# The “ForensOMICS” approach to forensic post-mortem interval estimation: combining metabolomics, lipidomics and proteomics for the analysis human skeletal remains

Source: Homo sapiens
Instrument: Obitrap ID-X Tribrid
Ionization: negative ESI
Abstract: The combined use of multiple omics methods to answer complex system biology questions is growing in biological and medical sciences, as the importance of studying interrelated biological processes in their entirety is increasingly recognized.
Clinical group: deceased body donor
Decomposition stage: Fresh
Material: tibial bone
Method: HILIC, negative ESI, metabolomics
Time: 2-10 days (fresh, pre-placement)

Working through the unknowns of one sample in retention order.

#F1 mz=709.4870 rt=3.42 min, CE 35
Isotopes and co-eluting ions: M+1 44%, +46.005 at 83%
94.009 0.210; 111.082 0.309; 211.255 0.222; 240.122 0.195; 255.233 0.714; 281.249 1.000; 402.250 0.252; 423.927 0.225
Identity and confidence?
Ion formula C38H70NaO10-; adduct and structure open. This ion alone may not settle the call.

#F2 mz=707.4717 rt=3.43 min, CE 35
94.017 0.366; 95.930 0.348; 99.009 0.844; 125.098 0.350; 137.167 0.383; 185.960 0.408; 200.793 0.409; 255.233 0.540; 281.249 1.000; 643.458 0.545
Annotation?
Best ion formula, uncertain: C40H67O10-. This scan alone may not settle the call. The spectrum may be mixed.

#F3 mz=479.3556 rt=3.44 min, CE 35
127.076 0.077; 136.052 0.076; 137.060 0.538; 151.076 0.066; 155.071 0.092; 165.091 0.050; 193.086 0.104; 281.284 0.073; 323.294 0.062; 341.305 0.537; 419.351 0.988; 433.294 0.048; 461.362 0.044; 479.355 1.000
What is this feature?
Ranked ion formulas (unconfirmed): C29H51O3S- (score 0.22, explains 93%). The spectrum may be mixed.
